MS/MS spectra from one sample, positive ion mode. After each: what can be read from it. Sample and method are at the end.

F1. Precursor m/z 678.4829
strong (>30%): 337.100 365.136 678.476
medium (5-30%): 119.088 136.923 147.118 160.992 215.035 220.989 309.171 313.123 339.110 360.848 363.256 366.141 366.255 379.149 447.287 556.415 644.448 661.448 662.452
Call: Ion formula probably C35H68NO11+. A better scan would help confirm this. Retention time: 385 s.

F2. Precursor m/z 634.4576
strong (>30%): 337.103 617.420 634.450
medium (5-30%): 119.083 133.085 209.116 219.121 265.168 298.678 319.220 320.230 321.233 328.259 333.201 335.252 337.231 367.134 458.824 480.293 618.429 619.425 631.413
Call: Ion formula probably C33H64NO10+. A better scan would help confirm this. Retention time: 385 s.

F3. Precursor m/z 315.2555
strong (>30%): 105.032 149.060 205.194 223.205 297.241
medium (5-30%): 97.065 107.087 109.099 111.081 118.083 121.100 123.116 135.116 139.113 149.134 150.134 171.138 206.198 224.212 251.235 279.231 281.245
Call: Ion formula probably C18H35O4+. A better scan would help confirm this. (p = 0.75). Retention time: 386 s.
Peaks:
- 97.065 = C6H9O+
- 105.032 = C7H5O+
- 107.087 = C8H11+
- 109.099 = C8H13+
- 111.081 = C7H11O+
- 121.100 = C9H13+
- 123.116 = C9H15+
- 135.116 = C10H15+
- 171.138 = C10H19O2+
- 205.194 = C15H25+
- 223.205 = C15H27O+
- 251.235 = C17H31O+
- 279.231 = C18H31O2+
- 297.241 = C18H33O3+

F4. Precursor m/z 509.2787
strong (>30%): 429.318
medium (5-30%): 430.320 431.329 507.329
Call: [M+Na]+ of C22H46O9S; a weak lead is C12-alkyl-5-ethoxy-sulfate, CCCCCCCCCCCCOCCOCCOCCOCCOCCOS(=O)(=O)O or something close to it. Class: Organic sulfuric acids and derivatives. Another ion of the same compound would help confirm this. (p = 0.70). Retention time: 387 s.
Peaks:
- 429.318 = C22H46NaO6+

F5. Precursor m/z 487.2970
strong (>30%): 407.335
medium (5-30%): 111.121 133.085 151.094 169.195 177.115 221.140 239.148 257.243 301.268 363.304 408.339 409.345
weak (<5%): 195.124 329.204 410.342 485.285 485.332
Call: Likely C12-alkyl-5-ethoxy-sulfate, CCCCCCCCCCCCOCCOCCOCCOCCOCCOS(=O)(=O)O or a close isomer (C22H46O9S, [M+H]+). Class: Organic sulfuric acids and derivatives. (p = 0.72). Retention time: 389 s.
Peaks:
- 133.085 = C6H13O3+
- 151.094 = C6H15O4+
- 169.195 = C12H25+
- 257.243 = C16H33O2+
- 363.304 = C20H43O5+
- 407.335 = C22H47O6+
Structure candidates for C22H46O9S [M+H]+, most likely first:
- C12-alkyl-5-ethoxy-sulfate, CCCCCCCCCCCCOCCOCCOCCOCCOCCOS(=O)(=O)O: 0.72
- other: 0.28

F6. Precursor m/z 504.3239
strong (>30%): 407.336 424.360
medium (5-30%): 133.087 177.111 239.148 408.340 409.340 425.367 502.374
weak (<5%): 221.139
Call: [M+NH4]+ of C22H46O9S; a weak lead is C12-alkyl-5-ethoxy-sulfate, CCCCCCCCCCCCOCCOCCOCCOCCOCCOS(=O)(=O)O or something close to it. (p = 0.60). Retention time: 390 s.
Peaks:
- 177.111 = C8H17O4+
- 221.139 = C10H21O5+
- 407.336 = C22H47O6+
Structure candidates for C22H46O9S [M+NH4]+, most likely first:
- C12-alkyl-5-ethoxy-sulfate, CCCCCCCCCCCCOCCOCCOCCOCCOCCOS(=O)(=O)O: 0.60
- other: 0.40

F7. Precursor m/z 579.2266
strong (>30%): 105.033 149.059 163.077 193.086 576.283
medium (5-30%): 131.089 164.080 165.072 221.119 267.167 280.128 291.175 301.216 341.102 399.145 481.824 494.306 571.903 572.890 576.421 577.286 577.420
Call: Ion formula probably C32H35O10+. A better scan would help confirm this. Retention time: 390 s.

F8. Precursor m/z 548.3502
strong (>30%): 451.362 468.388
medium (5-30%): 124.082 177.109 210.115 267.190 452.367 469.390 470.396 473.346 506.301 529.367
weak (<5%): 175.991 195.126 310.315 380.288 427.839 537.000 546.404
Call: Ion formula probably C24H54NO10S+. A better scan would help confirm this. Retention time: 393 s.

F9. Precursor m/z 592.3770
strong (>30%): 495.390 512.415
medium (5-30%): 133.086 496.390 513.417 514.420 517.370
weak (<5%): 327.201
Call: Ion formula probably C26H58NO11S+. Retention time: 394 s.

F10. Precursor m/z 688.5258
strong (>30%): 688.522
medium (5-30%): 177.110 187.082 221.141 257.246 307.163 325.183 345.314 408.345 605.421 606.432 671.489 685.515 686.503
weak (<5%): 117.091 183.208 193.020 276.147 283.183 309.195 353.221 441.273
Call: The ion is C34H74NO12+. A better scan would help confirm this. Retention time: 395 s.

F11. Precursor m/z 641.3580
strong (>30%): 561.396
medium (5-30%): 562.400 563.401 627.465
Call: [M+Na]+ of C28H58O12S; a weak lead is CCCCCCCCCCCCOCCOCCOCCOCCOCCOCCOCCOCCOS(=O)(=O)O or something close to it. Another ion of the same compound would help confirm this. (p = 0.59). Retention time: 396 s.
Peaks:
- 561.396 = C28H58NaO9+

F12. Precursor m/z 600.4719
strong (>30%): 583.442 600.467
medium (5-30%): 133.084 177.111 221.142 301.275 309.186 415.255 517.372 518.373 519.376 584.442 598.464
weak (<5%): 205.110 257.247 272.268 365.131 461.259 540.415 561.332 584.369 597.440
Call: [M+NH4]+ of C30H62O10; a weak lead is Polidocanol, CCCCCCCCCCCCOCCOCCOCCOCCOCCOCCOCCOCCOCCO or something close to it. A better scan would help confirm this. (p = 0.56). Retention time: 396 s.
Peaks:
- 133.084 = C6H13O3+
- 177.111 = C8H17O4+
- 257.247 = C16H33O2+
- 415.255 = C18H39O10+
- 583.442 = C30H63O10+
- 600.467 = C30H66NO10+ (precursor)
Structure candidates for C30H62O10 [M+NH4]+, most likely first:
- Polidocanol, CCCCCCCCCCCCOCCOCCOCCOCCOCCOCCOCCOCCOCCO: 0.35
- other: 0.65

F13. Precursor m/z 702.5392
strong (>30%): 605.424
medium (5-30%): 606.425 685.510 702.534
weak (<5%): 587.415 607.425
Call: The ion is C35H76NO12+. A better scan would help confirm this. Some main peaks are unassigned, so the spectrum may be mixed. Retention time: 397 s.

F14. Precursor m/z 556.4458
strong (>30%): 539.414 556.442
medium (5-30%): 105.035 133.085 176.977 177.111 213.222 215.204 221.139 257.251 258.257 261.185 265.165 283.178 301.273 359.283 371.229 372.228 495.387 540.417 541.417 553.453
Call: [M+NH4]+ of C28H58O9; a weak lead is Octaethylene glycol monododecyl ether, CCCCCCCCCCCCOCCOCCOCCOCCOCCOCCOCCOCCO or something close to it. Class: Organooxygen compounds. (p = 0.57). Retention time: 397 s.
Peaks:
- 105.035 = C7H5O+
- 133.085 = C6H13O3+
- 177.111 = C8H17O4+
- 213.222 = C14H29O+
- 261.185 = C17H25O2+
- 301.273 = C18H37O3+
- 371.229 = C16H35O9+
- 495.387 = C26H55O8+
- 539.414 = C28H59O9+
- 556.442 = C28H62NO9+ (precursor)
Structure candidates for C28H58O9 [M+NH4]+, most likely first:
- Octaethylene glycol monododecyl ether, CCCCCCCCCCCCOCCOCCOCCOCCOCCOCCOCCOCCO: 0.57
- other: 0.43

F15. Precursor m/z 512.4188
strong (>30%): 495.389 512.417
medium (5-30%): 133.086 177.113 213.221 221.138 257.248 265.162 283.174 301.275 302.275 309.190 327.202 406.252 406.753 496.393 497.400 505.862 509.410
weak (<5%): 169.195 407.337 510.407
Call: [M+NH4]+ of C26H54O8; a weak lead is Dodecylheptaglycol, CCCCCCCCCCCCOCCOCCOCCOCCOCCOCCOCCO or something close to it. Class: Organooxygen compounds. (p = 0.50). Retention time: 398 s.
Peaks:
- 133.086 = C6H13O3+
- 169.195 = C12H25+
- 177.113 = C8H17O4+
- 213.221 = C14H29O+
- 221.138 = C10H21O5+
- 257.248 = C16H33O2+
- 265.162 = C12H25O6+
- 283.174 = C12H27O7+
- 327.202 = C14H31O8+
- 407.337 = C22H47O6+
- 495.389 = C26H55O8+
- 512.417 = C26H58NO8+ (precursor)
Structure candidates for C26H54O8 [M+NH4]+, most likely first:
- Dodecylheptaglycol, CCCCCCCCCCCCOCCOCCOCCOCCOCCOCCOCCO: 0.42
- other: 0.58

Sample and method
Source: Homo sapiens
Mass spectrometer: maXis
Material: skin swab
Dataset: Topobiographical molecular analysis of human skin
